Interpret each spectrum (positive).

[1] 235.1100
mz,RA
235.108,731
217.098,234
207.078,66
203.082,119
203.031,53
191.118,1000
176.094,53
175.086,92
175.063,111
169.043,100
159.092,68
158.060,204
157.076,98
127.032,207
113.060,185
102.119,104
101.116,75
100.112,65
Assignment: Likely formula C12H14N2O3 ([M+H]+, ion C12H15N2O3+). RT = 148 s.
Peak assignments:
113.060 C6H9O2+
157.076 C10H9N2+ loss of C2H6O3
158.060 C10H8NO+ loss of C2H7NO2
159.092 C10H11N2+ loss of C2H4O3
175.063 C10H9NO2+•
175.086 C10H11N2O+ loss of C2H4O2
191.118 C11H15N2O+ loss of CO2
203.082 C11H11N2O2+ loss of CH4O
207.078 C10H11N2O3+ loss of C2H4
217.098 C12H13N2O2+ loss of H2O
235.108 C12H15N2O3+ precursor

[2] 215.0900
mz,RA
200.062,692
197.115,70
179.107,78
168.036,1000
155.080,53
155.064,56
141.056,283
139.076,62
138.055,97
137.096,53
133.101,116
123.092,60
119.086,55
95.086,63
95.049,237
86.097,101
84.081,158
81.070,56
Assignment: Fragments with one fitting formula: 138.055 C7H8NO2+, 137.096 C9H13O+, 123.092 C7H11N2+, 95.086 C7H11+, 95.049 C6H7O+, 84.081 C5H10N+, 81.070 C6H9+. Often a marker: 84.081 (lysine or pipecolate immonium); isomers are possible. RT = 143 s

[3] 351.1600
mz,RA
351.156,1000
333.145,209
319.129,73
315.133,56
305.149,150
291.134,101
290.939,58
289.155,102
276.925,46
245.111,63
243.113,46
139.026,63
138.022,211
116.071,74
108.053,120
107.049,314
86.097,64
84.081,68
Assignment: Likely calcium adduct ion: CaC16H27N2O4+. RT = 155 s

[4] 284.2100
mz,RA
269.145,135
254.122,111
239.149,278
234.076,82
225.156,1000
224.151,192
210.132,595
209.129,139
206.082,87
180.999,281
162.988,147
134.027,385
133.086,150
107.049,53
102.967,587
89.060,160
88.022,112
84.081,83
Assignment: Fragments with one fitting formula: 84.081 C5H10N+. RT = 148 s

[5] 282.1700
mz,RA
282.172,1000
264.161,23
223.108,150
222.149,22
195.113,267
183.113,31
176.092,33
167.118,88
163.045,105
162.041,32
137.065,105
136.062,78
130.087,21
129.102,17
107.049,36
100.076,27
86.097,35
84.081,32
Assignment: Tentative composition C15H24NO4+. RT = 142 s

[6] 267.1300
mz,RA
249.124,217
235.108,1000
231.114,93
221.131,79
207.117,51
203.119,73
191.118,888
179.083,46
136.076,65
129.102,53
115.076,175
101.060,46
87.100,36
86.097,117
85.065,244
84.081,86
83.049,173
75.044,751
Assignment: Fragments with one fitting formula: 129.102 C6H13N2O+, 115.076 C6H11O2+, 86.097 C5H12N+, 85.065 C5H9O+, 84.081 C5H10N+, 83.049 C5H7O+, 75.044 C3H7O2+. RT = 148 s

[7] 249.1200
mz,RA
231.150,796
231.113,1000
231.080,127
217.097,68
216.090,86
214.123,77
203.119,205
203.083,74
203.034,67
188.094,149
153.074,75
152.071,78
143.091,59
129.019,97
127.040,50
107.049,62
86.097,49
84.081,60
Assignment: Fragments with one fitting formula: 152.071 C8H10NO2+, 127.040 C6H7O3+, 107.049 C7H7O+, 84.081 C5H10N+. RT = 146 s

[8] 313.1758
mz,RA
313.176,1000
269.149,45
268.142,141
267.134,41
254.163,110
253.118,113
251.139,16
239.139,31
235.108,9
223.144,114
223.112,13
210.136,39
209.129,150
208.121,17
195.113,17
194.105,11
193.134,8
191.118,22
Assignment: Tentative composition C15H25N2O5+. RT = 140 s.
Peak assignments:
191.118 C11H15N2O+
193.134 C11H17N2O+
195.113 C10H15N2O2+
208.121 C11H16N2O2+•
209.129 C11H17N2O2+
210.136 C11H18N2O2+•
223.144 C12H19N2O2+ loss of C3H6O3
235.108 C12H15N2O3+ loss of C3H10O2
239.139 C12H19N2O3+ loss of C3H6O2
251.139 C13H19N2O3+ loss of C2H6O2
253.118 C12H17N2O4+ loss of C3H8O
254.163 C13H22N2O3+•
267.134 C13H19N2O4+ loss of C2H6O
268.142 C13H20N2O4+•
269.149 C13H21N2O4+ loss of C2H4O
313.176 C15H25N2O5+ precursor

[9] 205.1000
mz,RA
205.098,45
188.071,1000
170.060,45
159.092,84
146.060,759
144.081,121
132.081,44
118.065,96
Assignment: No confident match or formula. RT = 150 s

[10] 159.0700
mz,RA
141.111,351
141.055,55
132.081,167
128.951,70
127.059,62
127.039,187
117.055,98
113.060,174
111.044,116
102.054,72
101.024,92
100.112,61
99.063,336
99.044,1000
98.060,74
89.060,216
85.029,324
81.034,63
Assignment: Reads as inorganic or metal-containing ion. A better scan would help confirm this. RT = 150 s

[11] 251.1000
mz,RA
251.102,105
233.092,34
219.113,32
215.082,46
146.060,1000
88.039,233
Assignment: Likely formula C12H14N2O4 ([M+H]+, ion C12H15N2O4+). RT = 145 s.
Peak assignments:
88.039 C3H6NO2+
146.060 C9H8NO+
215.082 C12H11N2O2+ loss of 2 H2O
251.102 C12H15N2O4+ precursor
Ranked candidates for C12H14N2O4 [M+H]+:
2-acetamido-4-(2-aminophenyl)-4-oxobutanoic acid, CC(=O)NC(CC(=O)c1ccccc1N)C(=O)O 13%
something else 87%

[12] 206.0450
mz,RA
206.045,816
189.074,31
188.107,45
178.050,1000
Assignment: [M+H]+ of C10H7NO4; best candidate, uncertain: xanthurenic acid, O=C(O)c1cc(O)c2cccc(O)c2n1. Likely class: Quinolines and derivatives. RT = 162 s.
Peak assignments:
178.050 C9H8NO3+ loss of CO
206.045 C10H8NO4+ precursor
Ranked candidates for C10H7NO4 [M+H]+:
xanthurenic acid, O=C(O)c1cc(O)c2cccc(O)c2n1 58%
6-hydroxykynurenic acid, O=C(O)c1cc(=O)c2cc(O)ccc2[nH]1 5%
something else 37%

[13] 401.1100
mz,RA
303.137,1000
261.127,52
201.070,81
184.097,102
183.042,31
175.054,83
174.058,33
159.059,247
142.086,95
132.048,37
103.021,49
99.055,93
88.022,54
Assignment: Ranked ion formulas (unconfirmed): C19H21N4O2S2+ 0.47. Fragments with one fitting formula: 142.086 C7H12NO2+, 99.055 C4H7N2O+. RT = 159 s

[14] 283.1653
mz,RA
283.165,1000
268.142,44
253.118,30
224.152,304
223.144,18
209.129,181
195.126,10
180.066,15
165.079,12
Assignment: Tentative composition C14H23N2O4+. RT = 147 s.
Peak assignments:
180.066 C9H10NO3+
209.129 C11H17N2O2+ loss of C3H6O2
223.144 C12H19N2O2+ loss of C2H4O2
224.152 C12H20N2O2+•
253.118 C12H17N2O4+ loss of C2H6
268.142 C13H20N2O4+•
283.165 C14H23N2O4+ precursor

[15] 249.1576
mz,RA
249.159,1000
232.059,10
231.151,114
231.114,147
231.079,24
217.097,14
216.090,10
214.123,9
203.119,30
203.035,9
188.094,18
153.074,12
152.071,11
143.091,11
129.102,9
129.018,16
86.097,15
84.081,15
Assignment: Ion formula C12H22N2NaO2+; adduct and structure open. Another ion of the same compound would help confirm this. RT = 144 s

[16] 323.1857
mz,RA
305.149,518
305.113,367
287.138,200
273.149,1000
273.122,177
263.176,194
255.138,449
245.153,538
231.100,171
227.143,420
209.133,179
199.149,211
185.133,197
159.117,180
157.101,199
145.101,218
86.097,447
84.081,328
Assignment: Fragments with one fitting formula: 159.117 C12H15+, 157.101 C12H13+, 145.101 C11H13+, 86.097 C5H12N+, 84.081 C5H10N+. Often a marker: 86.097 (leucine or isoleucine immonium), 84.081 (lysine or pipecolate immonium); isomers are possible. RT = 149 s

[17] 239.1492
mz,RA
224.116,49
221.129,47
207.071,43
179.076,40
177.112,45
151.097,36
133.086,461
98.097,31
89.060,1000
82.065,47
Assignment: [M+H]+ of C10H22O6, probably pentaethylene glycol, OCCOCCOCCOCCOCCO. Likely class: Organooxygen compounds. RT = 147 s.
Peak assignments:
89.060 C4H9O2+
133.086 C6H13O3+
177.112 C8H17O4+ loss of C2H6O2
Ranked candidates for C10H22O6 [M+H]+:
pentaethylene glycol, OCCOCCOCCOCCOCCO 82%
something else 18%

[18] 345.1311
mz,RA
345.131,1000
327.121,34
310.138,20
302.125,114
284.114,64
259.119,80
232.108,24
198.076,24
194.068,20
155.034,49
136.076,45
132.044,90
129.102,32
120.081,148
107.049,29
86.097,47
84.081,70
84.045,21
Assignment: Ranked ion formulas (unconfirmed): C15H17N6O4+ 0.67. The first would be C15H16N6O4 as [M+H]+. Under C15H17N6O4+: fragments: 327.121 C15H15N6O3+, 302.125 C14H16N5O3+, 284.114 C14H14N5O2+, 259.119 C13H15N4O2+, 232.108 C12H14N3O2+, 198.076 C9H12NO4+, 194.068 C7H8N5O2+, 155.034 C7H7O4+, 136.076 C8H10NO+, 132.044 C8H6NO+, 120.081 C8H10N+, 107.049 C7H7O+, 86.097 C5H12N+, 84.081 C5H10N+, 84.045 C4H6NO+. Precursor loses H2O to 327.121, HNCO to 302.125. RT = 147 s

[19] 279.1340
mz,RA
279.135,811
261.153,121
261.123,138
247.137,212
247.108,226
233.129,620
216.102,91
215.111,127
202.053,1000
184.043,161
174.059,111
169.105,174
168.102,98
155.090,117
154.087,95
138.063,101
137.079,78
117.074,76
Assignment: Tentative composition C14H19N2O4+. A better scan would help confirm this. RT = 156 s

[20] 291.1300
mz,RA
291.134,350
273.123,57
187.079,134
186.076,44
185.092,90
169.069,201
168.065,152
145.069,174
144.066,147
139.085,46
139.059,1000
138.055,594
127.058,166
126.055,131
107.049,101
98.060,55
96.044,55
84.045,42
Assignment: Likely formula C10H18N4O6 ([M+H]+, ion C10H19N4O6+). RT = 153 s.
Peak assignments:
84.045 C4H6NO+
96.044 C5H6NO+
98.060 C5H8NO+
107.049 C7H7O+
126.055 C6H8NO2+
138.055 C7H8NO2+
144.066 C6H10NO3+
168.065 C8H10NO3+
185.092 C8H13N2O3+
186.076 C8H12NO4+
291.134 C10H19N4O6+ precursor
Ranked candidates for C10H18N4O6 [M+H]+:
2-Azidoethyl 2-Acetamido-2-deoxy-glucopyranoside, CC(=O)NC1C(OCCN=[N+]=[N-])OC(CO)C(O)C1O 10%
something else 90%

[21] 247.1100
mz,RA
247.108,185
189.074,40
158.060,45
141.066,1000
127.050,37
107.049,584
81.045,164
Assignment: Likely formula C13H14N2O3 ([M+H]+, ion C13H15N2O3+). RT = 154 s.
Peak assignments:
81.045 C4H5N2+
107.049 C7H7O+
141.066 C6H9N2O2+
158.060 C10H8NO+ loss of C3H7NO2
247.108 C13H15N2O3+ precursor

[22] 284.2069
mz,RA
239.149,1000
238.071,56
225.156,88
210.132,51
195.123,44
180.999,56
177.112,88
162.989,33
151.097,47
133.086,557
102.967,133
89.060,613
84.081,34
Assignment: [M+NH4]+ of C12H26O6; best candidate, uncertain: 3,6,9,12,15-Pentaoxaheptadecan-1-ol, CCOCCOCCOCCOCCOCCO. Likely class: Organooxygen compounds. RT = 141 s.
Peak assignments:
89.060 C4H9O2+
133.086 C6H13O3+
151.097 C6H15O4+
195.123 C8H19O5+ loss of C4H11NO
239.149 C10H23O6+ loss of C2H7N
Ranked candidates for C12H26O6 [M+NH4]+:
3,6,9,12,15-Pentaoxaheptadecan-1-ol, CCOCCOCCOCCOCCOCCO 52%
something else 48%

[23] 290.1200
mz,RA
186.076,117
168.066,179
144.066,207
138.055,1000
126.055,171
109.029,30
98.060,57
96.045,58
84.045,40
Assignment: Fragments with one fitting formula: 138.055 C7H8NO2+, 126.055 C6H8NO2+, 98.060 C5H8NO+, 96.045 C5H6NO+. RT = 157 s

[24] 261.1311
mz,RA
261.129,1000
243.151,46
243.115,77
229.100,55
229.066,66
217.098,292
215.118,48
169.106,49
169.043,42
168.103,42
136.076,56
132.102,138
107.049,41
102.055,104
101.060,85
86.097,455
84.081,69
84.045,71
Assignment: Fragments with one fitting formula: 168.103 C9H14NO2+, 136.076 C8H10NO+, 132.102 C6H14NO2+, 107.049 C7H7O+, 102.055 C4H8NO2+, 86.097 C5H12N+, 84.081 C5H10N+, 84.045 C4H6NO+. Often a marker: 86.097 (leucine or isoleucine immonium), 84.081 (lysine or pipecolate immonium), 84.045 (glutamate or glutamine fragment); isomers are possible. RT = 148 s

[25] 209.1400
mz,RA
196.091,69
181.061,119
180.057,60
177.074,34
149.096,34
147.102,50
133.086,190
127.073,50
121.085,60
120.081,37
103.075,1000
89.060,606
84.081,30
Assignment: Fragments with one fitting formula: 133.086 C6H13O3+, 103.075 C5H11O2+, 89.060 C4H9O2+. Often a marker: 133.086 (polyethylene glycol unit), 89.060 (polyethylene glycol unit); isomers are possible. RT = 164 s

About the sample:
Source given for the study: environmental samples
Acquired on: Q Exactive
Study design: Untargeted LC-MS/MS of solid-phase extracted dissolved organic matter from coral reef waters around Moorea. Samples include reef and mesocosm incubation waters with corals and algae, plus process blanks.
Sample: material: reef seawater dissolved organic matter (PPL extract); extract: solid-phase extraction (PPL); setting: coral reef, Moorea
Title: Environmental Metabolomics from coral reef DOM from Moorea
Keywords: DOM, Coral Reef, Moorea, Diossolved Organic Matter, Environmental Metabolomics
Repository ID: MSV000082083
